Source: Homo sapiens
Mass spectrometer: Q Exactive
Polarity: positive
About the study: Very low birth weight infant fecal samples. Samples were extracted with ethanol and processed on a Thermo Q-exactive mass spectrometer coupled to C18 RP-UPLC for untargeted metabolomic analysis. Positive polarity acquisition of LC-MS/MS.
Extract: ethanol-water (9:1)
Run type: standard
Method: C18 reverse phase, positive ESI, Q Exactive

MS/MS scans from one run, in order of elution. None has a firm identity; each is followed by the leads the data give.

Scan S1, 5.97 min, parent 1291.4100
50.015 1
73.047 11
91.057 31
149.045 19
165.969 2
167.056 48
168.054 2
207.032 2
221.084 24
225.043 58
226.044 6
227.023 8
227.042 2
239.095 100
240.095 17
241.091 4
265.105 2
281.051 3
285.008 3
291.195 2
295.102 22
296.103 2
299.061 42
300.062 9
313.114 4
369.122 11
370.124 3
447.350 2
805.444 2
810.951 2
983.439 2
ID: Likely siloxane background ion. (p = 0.95)

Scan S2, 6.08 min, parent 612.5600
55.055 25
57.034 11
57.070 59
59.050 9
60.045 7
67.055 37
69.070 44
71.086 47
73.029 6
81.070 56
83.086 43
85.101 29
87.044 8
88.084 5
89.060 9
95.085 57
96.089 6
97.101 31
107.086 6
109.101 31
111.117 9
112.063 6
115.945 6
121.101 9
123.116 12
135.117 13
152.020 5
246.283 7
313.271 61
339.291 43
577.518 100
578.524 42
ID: Small ions: 135.117 C10H15+, 121.101 C9H13+, 111.117 C8H15+, 109.101 C8H13+, 107.086 C8H11+, 97.101 C7H13+, 95.085 C7H11+, 89.060 C4H9O2+, 87.044 C4H7O2+, 85.101 C6H13+, 83.086 C6H11+, 81.070 C6H9+, 73.029 C3H5O2+, 71.086 C5H11+, 69.070 C5H9+, 67.055 C5H7+, 60.045 C2H6NO+, 59.050 C3H7O+, 57.070 C4H9+, 57.034 C3H5O+, 55.055 C4H7+. Formula: undetermined. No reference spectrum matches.

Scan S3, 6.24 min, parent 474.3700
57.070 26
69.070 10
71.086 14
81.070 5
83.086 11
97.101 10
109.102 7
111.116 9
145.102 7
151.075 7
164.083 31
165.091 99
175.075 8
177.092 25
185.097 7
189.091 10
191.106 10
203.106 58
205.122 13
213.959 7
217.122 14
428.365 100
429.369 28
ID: Precursor loses CH2O2 to 428.365. Tentative formulas, best first: C28H48N3O3+ (100% of fragment height). The first would be C28H47N3O3 as [M+H]+. Under C28H48N3O3+: assigned ions: 428.365 C27H46N3O+, 217.122 C14H17O2+, 205.122 C13H17O2+, 203.106 C13H15O2+, 191.106 C12H15O2+, 189.091 C12H13O2+, 185.097 C13H13O+, 177.092 C11H13O2+, 175.075 C11H11O2+, 165.091 C10H13O2+, 151.075 C9H11O2+, 145.102 C11H13+, 111.116 C8H15+, 109.102 C8H13+, 97.101 C7H13+, 83.086 C6H11+, 81.070 C6H9+, 71.086 C5H11+, 69.070 C5H9+, 57.070 C4H9+. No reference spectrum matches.

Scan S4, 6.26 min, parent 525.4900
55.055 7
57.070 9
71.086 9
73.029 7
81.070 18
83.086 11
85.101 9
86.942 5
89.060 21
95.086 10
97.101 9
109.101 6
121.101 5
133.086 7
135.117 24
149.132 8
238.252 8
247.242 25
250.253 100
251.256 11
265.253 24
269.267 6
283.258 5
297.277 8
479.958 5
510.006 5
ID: Small ions: 149.132 C11H17+, 135.117 C10H15+, 109.101 C8H13+, 97.101 C7H13+, 95.086 C7H11+, 89.060 C4H9O2+, 85.101 C6H13+, 83.086 C6H11+, 81.070 C6H9+, 73.029 C3H5O2+, 71.086 C5H11+, 57.070 C4H9+, 55.055 C4H7+. Commonly read as 89.060 (polyethylene glycol unit), though other structures fit. Formula: undetermined. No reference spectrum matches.

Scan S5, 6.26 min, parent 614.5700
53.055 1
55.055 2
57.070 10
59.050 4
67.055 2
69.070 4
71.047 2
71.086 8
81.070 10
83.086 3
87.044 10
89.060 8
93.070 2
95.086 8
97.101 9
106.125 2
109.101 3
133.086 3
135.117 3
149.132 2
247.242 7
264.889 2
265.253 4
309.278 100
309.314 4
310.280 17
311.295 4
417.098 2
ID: Tentative composition C37H76NO5+.
Fragment ions: 309.278 = C20H37O2+; 265.253 = C18H33O+; 247.242 = C18H31+; 97.101 = C7H13+; 95.086 = C7H11+; 87.044 = C4H7O2+; 81.070 = C6H9+; 71.086 = C5H11+; 69.070 = C5H9+; 59.050 = C3H7O+; 57.070 = C4H9+

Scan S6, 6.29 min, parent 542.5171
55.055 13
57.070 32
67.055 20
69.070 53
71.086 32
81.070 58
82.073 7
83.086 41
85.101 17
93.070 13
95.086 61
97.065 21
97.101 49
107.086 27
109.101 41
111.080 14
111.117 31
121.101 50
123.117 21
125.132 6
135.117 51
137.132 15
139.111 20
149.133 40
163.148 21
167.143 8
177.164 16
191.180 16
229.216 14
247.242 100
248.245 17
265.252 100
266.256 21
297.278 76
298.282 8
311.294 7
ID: Small ions: 163.148 C12H19+, 149.133 C11H17+, 137.132 C10H17+, 135.117 C10H15+, 125.132 C9H17+, 123.117 C9H15+, 121.101 C9H13+, 111.117 C8H15+, 109.101 C8H13+, 107.086 C8H11+, 97.101 C7H13+, 95.086 C7H11+, 93.070 C7H9+, 85.101 C6H13+, 83.086 C6H11+, 81.070 C6H9+, 71.086 C5H11+, 69.070 C5H9+, 67.055 C5H7+, 57.070 C4H9+, 55.055 C4H7+. Tentative formulas, best first: C33H68NO4+ (97% of fragment height). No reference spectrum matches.

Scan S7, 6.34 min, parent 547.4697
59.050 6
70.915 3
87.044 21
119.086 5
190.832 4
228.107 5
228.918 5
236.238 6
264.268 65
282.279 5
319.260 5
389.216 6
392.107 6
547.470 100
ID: Small ions: 119.086 C9H11+, 87.044 C4H7O2+, 59.050 C3H7O+. Formula: undetermined. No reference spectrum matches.

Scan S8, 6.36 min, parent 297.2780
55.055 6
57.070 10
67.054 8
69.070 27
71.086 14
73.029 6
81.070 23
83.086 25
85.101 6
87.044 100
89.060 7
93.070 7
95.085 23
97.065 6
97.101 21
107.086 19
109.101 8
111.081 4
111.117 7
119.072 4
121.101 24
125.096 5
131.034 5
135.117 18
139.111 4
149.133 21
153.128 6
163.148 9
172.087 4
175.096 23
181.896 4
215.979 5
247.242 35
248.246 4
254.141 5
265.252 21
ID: C19H37O2+; most likely C19H36O2 as [M+H]+. No structure assigned. (p = 0.90).
Fragment ions: 265.252 = C18H33O+; 247.242 = C18H31+; 163.148 = C12H19+; 153.128 = C10H17O+; 149.133 = C11H17+; 135.117 = C10H15+; 125.096 = C8H13O+; 121.101 = C9H13+; 111.117 = C8H15+; 111.081 = C7H11O+; 109.101 = C8H13+; 107.086 = C8H11+; 97.101 = C7H13+; 97.065 = C6H9O+; 95.085 = C7H11+; 93.070 = C7H9+; 87.044 = C4H7O2+; 85.101 = C6H13+; 83.086 = C6H11+; 81.070 = C6H9+; 73.029 = C3H5O2+; 71.086 = C5H11+; 69.070 = C5H9+; 67.054 = C5H7+; 57.070 = C4H9+; 55.055 = C4H7+

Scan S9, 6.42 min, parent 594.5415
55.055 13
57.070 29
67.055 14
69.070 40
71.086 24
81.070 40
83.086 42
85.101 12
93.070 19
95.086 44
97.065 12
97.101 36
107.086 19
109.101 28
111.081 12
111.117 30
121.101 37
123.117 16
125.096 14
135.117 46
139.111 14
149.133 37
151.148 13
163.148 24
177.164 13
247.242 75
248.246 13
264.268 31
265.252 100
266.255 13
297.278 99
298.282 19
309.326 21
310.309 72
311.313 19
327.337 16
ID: Small ions: 163.148 C12H19+, 151.148 C11H19+, 149.133 C11H17+, 135.117 C10H15+, 123.117 C9H15+, 121.101 C9H13+, 111.117 C8H15+, 109.101 C8H13+, 107.086 C8H11+, 97.101 C7H13+, 95.086 C7H11+, 93.070 C7H9+, 85.101 C6H13+, 83.086 C6H11+, 81.070 C6H9+, 71.086 C5H11+, 69.070 C5H9+, 67.055 C5H7+, 57.070 C4H9+, 55.055 C4H7+. Tentative formulas, best first: C37H72NO4+ (96% of fragment height). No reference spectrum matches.

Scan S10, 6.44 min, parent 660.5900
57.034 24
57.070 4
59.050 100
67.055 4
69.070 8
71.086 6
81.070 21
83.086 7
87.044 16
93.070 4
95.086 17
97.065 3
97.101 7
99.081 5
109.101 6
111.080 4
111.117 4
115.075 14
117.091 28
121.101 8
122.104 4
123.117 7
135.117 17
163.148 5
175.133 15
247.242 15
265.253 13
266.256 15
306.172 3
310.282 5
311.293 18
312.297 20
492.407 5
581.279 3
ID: Tentative formulas, best first: C42H78NO4+ (90% of fragment height). The first would be C42H74O4 as [M+NH4]+. Under C42H78NO4+: fragment formulas: 492.407 C30H54NO4+, 311.293 C20H39O2+, 265.253 C18H33O+, 247.242 C18H31+, 175.133 C9H19O3+, 163.148 C12H19+, 135.117 C10H15+, 123.117 C9H15+, 121.101 C9H13+, 117.091 C6H13O2+, 115.075 C6H11O2+, 111.117 C8H15+, 109.101 C8H13+, 99.081 C6H11O+, 97.101 C7H13+, 95.086 C7H11+, 93.070 C7H9+, 87.044 C4H7O2+, 83.086 C6H11+, 81.070 C6H9+, 71.086 C5H11+, 69.070 C5H9+, 67.055 C5H7+, 59.050 C3H7O+, 57.034 C3H5O+. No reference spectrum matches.

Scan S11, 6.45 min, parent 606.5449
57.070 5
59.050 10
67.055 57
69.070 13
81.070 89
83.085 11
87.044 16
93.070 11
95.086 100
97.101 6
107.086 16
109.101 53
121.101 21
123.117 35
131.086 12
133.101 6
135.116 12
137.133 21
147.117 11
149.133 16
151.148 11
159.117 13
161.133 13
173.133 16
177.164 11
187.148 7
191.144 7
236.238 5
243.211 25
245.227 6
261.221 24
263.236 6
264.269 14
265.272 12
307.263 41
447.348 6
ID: C38H72NO4+; most likely C38H68O4 as [M+NH4]+. No structure assigned. A better scan would help confirm this. (p = 0.88).
Fragment ions: 307.263 = C20H35O2+; 264.269 = C18H34N+; 263.236 = C18H31O+; 261.221 = C18H29O+; 245.227 = C18H29+; 243.211 = C18H27+; 236.238 = C16H30N+; 191.144 = C13H19O+; 187.148 = C14H19+; 177.164 = C13H21+; 173.133 = C13H17+; 161.133 = C12H17+; 159.117 = C12H15+; 151.148 = C11H19+; 149.133 = C11H17+; 147.117 = C11H15+; 137.133 = C10H17+; 135.116 = C10H15+; 133.101 = C10H13+; 131.086 = C10H11+; 123.117 = C9H15+; 121.101 = C9H13+; 109.101 = C8H13+; 107.086 = C8H11+; 97.101 = C7H13+; 95.086 = C7H11+; 93.070 = C7H9+; 87.044 = C4H7O2+; 83.085 = C6H11+; 81.070 = C6H9+; 69.070 = C5H9+; 67.055 = C5H7+; 59.050 = C3H7O+; 57.070 = C4H9+

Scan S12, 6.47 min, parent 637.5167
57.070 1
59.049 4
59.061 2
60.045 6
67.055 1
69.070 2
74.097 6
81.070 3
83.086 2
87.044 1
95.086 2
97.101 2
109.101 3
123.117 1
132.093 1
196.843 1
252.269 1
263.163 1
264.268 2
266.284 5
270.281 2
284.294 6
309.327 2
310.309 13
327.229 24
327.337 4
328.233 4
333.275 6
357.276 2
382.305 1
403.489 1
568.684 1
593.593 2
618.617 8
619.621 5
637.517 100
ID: Small ions: 109.101 C8H13+, 97.101 C7H13+, 95.086 C7H11+, 87.044 C4H7O2+, 83.086 C6H11+, 81.070 C6H9+, 74.097 C4H12N+, 69.070 C5H9+, 67.055 C5H7+, 60.045 C2H6NO+, 59.061 C2H7N2+, 59.049 C3H7O+, 57.070 C4H9+. Formula: undetermined. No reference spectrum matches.

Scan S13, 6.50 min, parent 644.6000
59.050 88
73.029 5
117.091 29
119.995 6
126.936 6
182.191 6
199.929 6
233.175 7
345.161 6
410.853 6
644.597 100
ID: A weak lead: Cer 40:1;O2, C40H79NO3, [M+Na]+. This ion alone may not settle the call. (p = 0.63).
Fragment ions: 644.597 = precursor; 182.191 = C12H24N+; 117.091 = C6H13O2+; 73.029 = C3H5O2+; 59.050 = C3H7O+

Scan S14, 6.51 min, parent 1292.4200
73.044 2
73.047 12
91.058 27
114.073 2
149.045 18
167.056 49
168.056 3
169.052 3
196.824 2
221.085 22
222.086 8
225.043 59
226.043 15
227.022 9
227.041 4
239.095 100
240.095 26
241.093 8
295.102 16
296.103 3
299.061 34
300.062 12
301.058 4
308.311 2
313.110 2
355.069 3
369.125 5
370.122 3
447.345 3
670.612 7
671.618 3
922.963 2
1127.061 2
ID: Likely siloxane background ion. (p = 0.95)

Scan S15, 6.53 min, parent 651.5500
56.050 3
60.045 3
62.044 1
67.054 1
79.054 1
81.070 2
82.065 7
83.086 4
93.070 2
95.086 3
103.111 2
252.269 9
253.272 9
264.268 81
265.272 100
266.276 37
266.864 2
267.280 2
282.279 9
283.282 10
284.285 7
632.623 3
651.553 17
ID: Tentative composition C42H76KO2+. This ion alone may not settle the call. Much of the strong signal is not assigned to this ion.

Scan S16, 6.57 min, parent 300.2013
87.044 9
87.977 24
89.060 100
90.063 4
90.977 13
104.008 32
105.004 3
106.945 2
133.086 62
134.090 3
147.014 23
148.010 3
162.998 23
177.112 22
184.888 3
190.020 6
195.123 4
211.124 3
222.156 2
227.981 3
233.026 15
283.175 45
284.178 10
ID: Likely Hexaethylene glycol, OCCOCCOCCOCCOCCOCCO (C12H26O7, [M+NH4]+). Likely class: Organooxygen compounds. (p = 0.70).
Fragment ions: 283.175 = C12H27O7+; 195.123 = C8H19O5+ (*OCCOCCOCCOCCO); 133.086 = C6H13O3+ (*CCOCCOCCO); 89.060 = C4H9O2+ (*CCOCCO); 87.044 = C4H7O2+
Chance of each structure for C12H26O7 [M+NH4]+: 0.70 Hexaethylene glycol, OCCOCCOCCOCCOCCOCCO; 0.30 not listed
